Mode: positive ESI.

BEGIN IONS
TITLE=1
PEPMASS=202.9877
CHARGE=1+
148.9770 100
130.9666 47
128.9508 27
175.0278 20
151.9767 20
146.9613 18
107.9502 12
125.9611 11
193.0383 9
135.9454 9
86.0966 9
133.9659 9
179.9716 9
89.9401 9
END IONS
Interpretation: Likely inorganic or metal-containing ion. Confidence 0.65. It comes off at 121 s.

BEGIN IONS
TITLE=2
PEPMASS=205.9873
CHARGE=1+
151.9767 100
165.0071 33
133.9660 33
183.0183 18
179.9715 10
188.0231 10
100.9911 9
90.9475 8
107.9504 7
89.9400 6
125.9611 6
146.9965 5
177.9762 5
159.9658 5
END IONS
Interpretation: Likely inorganic or metal-containing ion. Confidence 0.80. It comes off at 120 s.

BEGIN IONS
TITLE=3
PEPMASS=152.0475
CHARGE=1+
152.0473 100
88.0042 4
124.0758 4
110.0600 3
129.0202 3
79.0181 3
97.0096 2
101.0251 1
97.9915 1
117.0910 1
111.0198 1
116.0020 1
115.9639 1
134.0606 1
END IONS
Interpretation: Low-mass fragments fit 79.0181 C5H3O+. No formula scored well. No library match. It comes off at 110 s.

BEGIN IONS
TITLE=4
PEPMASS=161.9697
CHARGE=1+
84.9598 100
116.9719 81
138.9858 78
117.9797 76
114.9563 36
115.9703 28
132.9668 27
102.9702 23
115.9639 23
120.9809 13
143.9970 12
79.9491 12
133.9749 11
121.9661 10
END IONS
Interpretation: Likely inorganic or metal-containing ion. Confidence 0.80. It comes off at 106 s.

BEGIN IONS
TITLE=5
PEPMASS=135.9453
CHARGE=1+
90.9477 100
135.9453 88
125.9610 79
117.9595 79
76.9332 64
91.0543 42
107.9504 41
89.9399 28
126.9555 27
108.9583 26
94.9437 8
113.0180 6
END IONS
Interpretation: Likely inorganic or metal-containing ion. Confidence 0.80. It comes off at 110 s.

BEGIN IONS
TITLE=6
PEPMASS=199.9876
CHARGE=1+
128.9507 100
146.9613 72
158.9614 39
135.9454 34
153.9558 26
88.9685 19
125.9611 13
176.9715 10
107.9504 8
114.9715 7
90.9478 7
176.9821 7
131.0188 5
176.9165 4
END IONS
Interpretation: Likely inorganic or metal-containing ion. Confidence 0.80. It comes off at 118 s.

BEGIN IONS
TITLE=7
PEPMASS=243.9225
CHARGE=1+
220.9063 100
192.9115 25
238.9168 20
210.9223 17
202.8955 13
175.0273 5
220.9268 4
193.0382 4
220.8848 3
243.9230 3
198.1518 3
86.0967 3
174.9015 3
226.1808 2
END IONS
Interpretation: Likely inorganic or metal-containing ion. Confidence 0.80. It comes off at 136 s.

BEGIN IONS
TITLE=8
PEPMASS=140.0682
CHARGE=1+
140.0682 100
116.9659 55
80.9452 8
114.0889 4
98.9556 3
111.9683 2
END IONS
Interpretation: Likely inorganic or metal-containing ion. Confidence 0.80. It comes off at 122 s.

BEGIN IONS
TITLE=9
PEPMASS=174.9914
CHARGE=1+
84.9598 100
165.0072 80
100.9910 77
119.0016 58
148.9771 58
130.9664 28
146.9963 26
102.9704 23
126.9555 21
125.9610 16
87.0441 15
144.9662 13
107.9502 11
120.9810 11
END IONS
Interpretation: Likely inorganic or metal-containing ion. Confidence 0.80. It comes off at 123 s.

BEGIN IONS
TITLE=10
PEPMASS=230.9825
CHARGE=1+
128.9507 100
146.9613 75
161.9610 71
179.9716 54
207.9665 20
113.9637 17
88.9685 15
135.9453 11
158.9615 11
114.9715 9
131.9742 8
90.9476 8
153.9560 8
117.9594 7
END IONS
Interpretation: Likely inorganic or metal-containing ion. Confidence 0.80. It comes off at 117 s.

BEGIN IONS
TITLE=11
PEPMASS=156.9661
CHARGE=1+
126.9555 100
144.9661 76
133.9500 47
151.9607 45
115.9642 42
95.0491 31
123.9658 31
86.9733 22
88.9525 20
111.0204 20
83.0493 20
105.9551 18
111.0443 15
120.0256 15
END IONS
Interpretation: Likely inorganic or metal-containing ion. This scan alone may not settle the call. Confidence 0.78. It comes off at 107 s.

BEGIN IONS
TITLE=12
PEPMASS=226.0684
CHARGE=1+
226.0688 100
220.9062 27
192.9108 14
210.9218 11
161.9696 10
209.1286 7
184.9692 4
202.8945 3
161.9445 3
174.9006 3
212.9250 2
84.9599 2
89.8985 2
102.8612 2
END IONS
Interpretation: Composition C8H13NNaO5+; not identified further. This ion alone may not settle the call. It comes off at 109 s.

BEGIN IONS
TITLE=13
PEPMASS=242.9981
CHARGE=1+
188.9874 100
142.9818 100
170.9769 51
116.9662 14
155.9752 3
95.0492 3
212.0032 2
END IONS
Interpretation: Likely inorganic or metal-containing ion. Confidence 0.80. It comes off at 121 s.

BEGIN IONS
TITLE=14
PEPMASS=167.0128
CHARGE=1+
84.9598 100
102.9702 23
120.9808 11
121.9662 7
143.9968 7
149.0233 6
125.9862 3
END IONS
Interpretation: Likely inorganic or metal-containing ion. Confidence 0.80. It comes off at 118 s.

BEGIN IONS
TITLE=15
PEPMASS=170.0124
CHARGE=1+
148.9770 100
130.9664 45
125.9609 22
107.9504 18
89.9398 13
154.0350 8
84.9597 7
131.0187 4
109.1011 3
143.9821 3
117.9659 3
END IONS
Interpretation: Likely inorganic or metal-containing ion. Confidence 0.65. It comes off at 120 s.

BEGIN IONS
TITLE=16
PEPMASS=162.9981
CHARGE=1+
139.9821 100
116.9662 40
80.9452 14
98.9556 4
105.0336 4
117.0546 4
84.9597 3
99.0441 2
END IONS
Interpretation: Likely inorganic or metal-containing ion. Confidence 0.80. It comes off at 135 s.

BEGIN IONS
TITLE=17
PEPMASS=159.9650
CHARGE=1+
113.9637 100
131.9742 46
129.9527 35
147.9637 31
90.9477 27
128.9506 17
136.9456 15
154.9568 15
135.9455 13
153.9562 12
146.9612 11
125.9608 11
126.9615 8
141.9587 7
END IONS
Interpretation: Likely inorganic or metal-containing ion. Confidence 0.80. It comes off at 111 s.

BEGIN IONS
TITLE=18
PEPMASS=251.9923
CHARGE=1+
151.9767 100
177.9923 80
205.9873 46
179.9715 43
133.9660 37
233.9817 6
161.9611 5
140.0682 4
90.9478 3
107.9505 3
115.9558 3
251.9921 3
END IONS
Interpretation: Likely inorganic or metal-containing ion. Confidence 0.80. It comes off at 120 s.

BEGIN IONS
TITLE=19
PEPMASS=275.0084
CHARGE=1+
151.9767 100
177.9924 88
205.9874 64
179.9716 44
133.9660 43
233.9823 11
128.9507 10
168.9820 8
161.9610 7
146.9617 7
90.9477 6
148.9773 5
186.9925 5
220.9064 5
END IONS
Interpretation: Likely inorganic or metal-containing ion. Confidence 0.80. It comes off at 119 s.

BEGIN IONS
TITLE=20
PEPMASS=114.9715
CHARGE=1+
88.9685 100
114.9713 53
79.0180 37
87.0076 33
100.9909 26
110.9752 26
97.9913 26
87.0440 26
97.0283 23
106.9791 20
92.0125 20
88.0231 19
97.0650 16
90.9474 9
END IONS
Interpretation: No formula scored well. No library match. It comes off at 124 s.

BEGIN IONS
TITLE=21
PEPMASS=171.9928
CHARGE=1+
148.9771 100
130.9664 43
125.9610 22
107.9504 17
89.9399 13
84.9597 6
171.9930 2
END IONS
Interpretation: Likely inorganic or metal-containing ion. Confidence 0.80. It comes off at 137 s.

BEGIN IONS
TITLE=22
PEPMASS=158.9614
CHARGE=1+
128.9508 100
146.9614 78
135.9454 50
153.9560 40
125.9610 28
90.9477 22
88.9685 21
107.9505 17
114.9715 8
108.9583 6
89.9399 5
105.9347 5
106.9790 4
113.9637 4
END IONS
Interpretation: Likely inorganic or metal-containing ion. Confidence 0.80. It comes off at 126 s.

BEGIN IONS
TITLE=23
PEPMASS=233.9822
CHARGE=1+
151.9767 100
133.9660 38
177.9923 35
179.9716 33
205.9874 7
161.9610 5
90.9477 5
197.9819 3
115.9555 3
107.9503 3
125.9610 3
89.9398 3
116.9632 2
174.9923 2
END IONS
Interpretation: Likely inorganic or metal-containing ion. Confidence 0.80. It comes off at 119 s.

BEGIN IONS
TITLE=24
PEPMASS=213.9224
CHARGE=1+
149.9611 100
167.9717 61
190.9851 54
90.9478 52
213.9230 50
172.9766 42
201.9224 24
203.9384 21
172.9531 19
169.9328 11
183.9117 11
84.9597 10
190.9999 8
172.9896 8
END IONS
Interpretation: Likely inorganic or metal-containing ion. Confidence 0.80. It comes off at 113 s.

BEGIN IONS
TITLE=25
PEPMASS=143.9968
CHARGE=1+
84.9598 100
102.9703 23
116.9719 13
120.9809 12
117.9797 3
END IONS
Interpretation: Likely inorganic or metal-containing ion. Confidence 0.80. It comes off at 124 s.

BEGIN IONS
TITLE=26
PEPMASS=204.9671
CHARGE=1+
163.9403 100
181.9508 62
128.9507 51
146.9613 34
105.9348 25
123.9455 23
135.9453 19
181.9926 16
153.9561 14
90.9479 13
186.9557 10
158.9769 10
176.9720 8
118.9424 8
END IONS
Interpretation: Likely inorganic or metal-containing ion. Confidence 0.80. It comes off at 113 s.

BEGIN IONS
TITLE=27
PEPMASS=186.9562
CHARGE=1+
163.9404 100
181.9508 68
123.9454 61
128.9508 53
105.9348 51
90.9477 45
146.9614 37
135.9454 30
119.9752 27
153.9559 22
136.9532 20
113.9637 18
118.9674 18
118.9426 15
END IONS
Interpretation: Likely inorganic or metal-containing ion. Confidence 0.80. It comes off at 110 s.

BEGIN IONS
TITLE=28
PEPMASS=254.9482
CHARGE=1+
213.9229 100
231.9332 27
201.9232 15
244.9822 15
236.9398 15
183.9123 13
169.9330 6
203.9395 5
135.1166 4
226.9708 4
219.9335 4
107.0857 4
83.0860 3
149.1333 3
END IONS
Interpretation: Likely inorganic or metal-containing ion. Confidence 0.80. It comes off at 123 s.

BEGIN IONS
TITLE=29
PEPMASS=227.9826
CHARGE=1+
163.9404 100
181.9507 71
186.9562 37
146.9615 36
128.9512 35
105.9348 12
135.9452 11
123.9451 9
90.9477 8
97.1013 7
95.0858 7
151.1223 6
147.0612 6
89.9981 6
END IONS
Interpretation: Likely inorganic or metal-containing ion. Confidence 0.80. It comes off at 122 s.
